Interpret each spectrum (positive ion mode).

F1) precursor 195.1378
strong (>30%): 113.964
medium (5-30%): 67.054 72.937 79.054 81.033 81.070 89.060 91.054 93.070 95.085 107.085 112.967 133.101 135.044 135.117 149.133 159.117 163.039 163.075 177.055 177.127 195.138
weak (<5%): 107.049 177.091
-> Losses from the precursor: 2 H2O to 159.117, CH2O2 to 149.133, C2H4O2 to 135.117. Fragment formulas: 81.070 C6H9+, 81.033 C5H5O+. Composition C12H19O2+; not identified further. RT = 10.0 min

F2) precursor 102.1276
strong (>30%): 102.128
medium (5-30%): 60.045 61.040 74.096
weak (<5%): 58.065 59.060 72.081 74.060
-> Losses from the precursor: C2H4 to 74.096. Fragments: 74.096 C4H12N+, 58.065 C3H8N+. Composition C6H16N+; not identified further. RT = 10.1 min

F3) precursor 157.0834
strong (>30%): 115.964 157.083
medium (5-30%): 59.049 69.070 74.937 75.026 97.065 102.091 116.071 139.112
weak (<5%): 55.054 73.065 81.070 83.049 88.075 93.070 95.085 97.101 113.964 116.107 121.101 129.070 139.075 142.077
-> Tentative composition C6H14NaO3+. This spectrum alone may not be enough to confirm it. Some main peaks are unassigned, so the spectrum may be mixed. RT = 10.3 min

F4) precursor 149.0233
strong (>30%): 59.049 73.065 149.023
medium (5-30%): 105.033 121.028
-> Losses from the precursor: CO to 121.028, CO2 to 105.033. Tentative composition C8H5O3+. A better scan would help confirm this. Some main peaks are unassigned, so the spectrum may be mixed. RT = 10.2 min

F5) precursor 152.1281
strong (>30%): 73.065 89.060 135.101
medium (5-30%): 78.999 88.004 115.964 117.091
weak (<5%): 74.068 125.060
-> Losses from the precursor: NH3 to 135.101, H2O + NH3 to 117.091. Main product ions: 135.101 C6H15O3+, 117.091 C6H13O2+, 89.060 C4H9O2+, 73.065 C4H9O+. [M+NH4]+ of C6H14O3; best candidate, uncertain: 2-(2-Ethoxyethoxy)ethanol, CCOCCOCCO. RT = 10.1 min.
Chance of each structure for C6H14O3 [M+NH4]+: 2-(2-Ethoxyethoxy)ethanol, CCOCCOCCO 0.57; other 0.43

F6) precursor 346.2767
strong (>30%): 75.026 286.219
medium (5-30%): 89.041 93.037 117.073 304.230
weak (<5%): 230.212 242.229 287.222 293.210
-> Losses from the precursor: C3H6 to 304.230. Candidate ion formulas, none certain: C19H40NO2S+ 0.20. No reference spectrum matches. RT = 10.3 min

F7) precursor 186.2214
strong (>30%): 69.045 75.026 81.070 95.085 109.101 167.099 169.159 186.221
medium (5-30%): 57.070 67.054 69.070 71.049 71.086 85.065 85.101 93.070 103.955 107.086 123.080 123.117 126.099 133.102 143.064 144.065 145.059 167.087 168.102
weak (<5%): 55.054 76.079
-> Tentative composition C12H28N+. A better scan would help confirm this. Some main peaks are unassigned, so the spectrum may be mixed. RT = 10.2 min

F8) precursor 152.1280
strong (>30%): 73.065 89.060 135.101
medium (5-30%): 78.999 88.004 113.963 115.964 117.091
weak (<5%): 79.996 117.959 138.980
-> Losses from the precursor: NH3 to 135.101, H2O + NH3 to 117.091. Fragment formulas: 89.060 C4H9O2+, 73.065 C4H9O+. [M+NH4]+ of C6H14O3; best candidate, uncertain: 2-(2-Ethoxyethoxy)ethanol, CCOCCOCCO. Likely class: Organooxygen compounds. RT = 10.3 min.
Chance of each structure for C6H14O3 [M+NH4]+: 2-(2-Ethoxyethoxy)ethanol, CCOCCOCCO 0.58; other 0.42

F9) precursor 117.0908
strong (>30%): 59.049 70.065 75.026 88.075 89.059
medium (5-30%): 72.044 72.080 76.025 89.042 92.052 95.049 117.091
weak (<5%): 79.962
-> Losses from the precursor: C2H4 to 89.059. Small ions: 89.059 C4H9O2+, 70.065 C4H8N+, 59.049 C3H7O+. Formula: undetermined. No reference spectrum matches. RT = 10.3 min

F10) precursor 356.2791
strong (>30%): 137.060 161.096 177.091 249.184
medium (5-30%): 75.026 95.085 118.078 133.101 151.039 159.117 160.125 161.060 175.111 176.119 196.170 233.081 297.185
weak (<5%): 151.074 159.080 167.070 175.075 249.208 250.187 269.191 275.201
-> Fragment formulas: 177.091 C11H13O2+, 161.096 C11H13O+, 137.060 C8H9O2+. [M+NH4]+ of C20H34O4; best candidate, uncertain: 1,4-bis(2-tert-butylperoxypropan-2-yl)benzene, CC(C)(C)OOC(C)(C)c1ccc(C(C)(C)OOC(C)(C)C)cc1. RT = 10.1 min.
Chance of each structure for C20H34O4 [M+NH4]+: 1,4-bis(2-tert-butylperoxypropan-2-yl)benzene, CC(C)(C)OOC(C)(C)c1ccc(C(C)(C)OOC(C)(C)C)cc1 0.52; other 0.48

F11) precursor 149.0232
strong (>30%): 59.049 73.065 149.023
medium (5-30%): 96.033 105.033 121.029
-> Losses from the precursor: CO2 to 105.033. Tentative composition C8H5O3+. A better scan would help confirm this. Some main peaks are unassigned, so the spectrum may be mixed. RT = 10.1 min

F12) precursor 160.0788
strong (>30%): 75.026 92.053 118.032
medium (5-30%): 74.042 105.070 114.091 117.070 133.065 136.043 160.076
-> Losses from the precursor: C3H6 to 118.032. Fragments: 118.032 C4H8NOS+, 114.091 C6H12NO+, 92.053 C3H10NS+, 75.026 C3H7S+. Tentative composition C7H14NOS+. RT = 10.0 min

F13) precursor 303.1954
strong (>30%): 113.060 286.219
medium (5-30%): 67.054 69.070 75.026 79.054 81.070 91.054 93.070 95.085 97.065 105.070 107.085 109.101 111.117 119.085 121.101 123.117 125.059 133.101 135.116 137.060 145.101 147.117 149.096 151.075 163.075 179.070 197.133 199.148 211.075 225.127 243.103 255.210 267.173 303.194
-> Main product ions: 151.075 C9H11O2+, 113.060 C6H9O2+, 81.070 C6H9+. Tentative composition C19H27O3+. RT = 10.3 min.
Chance of each structure for C19H26O3 [M+H]+: formestane, CC12CCC3C(CCC4=C(O)C(=O)CCC43C)C1CCC2=O 0.25; carlactone, CC(C=CC1=C(C)CCCC1(C)C)=COC1C=C(C)C(=O)O1 0.04; other 0.71

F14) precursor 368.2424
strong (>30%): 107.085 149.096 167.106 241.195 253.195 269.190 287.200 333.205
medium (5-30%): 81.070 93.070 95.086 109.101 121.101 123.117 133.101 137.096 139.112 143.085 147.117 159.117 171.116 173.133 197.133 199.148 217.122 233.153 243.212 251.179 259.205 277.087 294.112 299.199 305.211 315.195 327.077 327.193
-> Losses from the precursor: H2O + NH3 to 333.205. Tentative composition C20H34NO5+. A better scan would help confirm this. RT = 10.3 min.
Chance of each structure for C20H30O5 [M+NH4]+: CC1C(=O)C23CC(O)C4C(C)(C(=O)O)CCCC4(C)C2(O)CCC1C3 0.09; CC(C)C1(OO)C=C2C(=O)CC3C(C)(C(=O)O)CCCC3(C)C2CC1 0.06; CC(C)C12CCC3(OO1)C(=CCC1C(C)(C(=O)O)CCCC13C)C2O 0.03; other 0.82

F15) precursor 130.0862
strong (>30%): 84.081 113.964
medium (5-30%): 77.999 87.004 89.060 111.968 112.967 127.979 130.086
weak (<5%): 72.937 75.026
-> Losses from the precursor: CH2O2 to 84.081. Main product ions: 89.060 C4H9O2+, 84.081 C5H10N+. C6H12NO2+; most likely C6H11NO2 as [M+H]+. No structure assigned. Some main peaks are unassigned, so the spectrum may be mixed. RT = 10.3 min

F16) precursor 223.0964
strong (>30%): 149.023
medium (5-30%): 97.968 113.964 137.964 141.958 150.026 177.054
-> Losses from the precursor: C2H6O to 177.054. Peaks explained: 177.054 C10H9O3+, 149.023 C8H5O3+. [M+H]+ of C12H14O4; best candidate, uncertain: Diethyl phthalate, CCOC(=O)c1ccccc1C(=O)OCC. RT = 10.0 min.
Chance of each structure for C12H14O4 [M+H]+: Diethyl phthalate, CCOC(=O)c1ccccc1C(=O)OCC 0.58; other 0.42

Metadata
Listed for the study as a whole: Bacteria, Fungi
MS platform: Q Exactive Plus
Sample: extract: 50% methanol soak; method: reverse phase LC-MS/MS, Q Exactive Plus; material: wood shavings extract
Project: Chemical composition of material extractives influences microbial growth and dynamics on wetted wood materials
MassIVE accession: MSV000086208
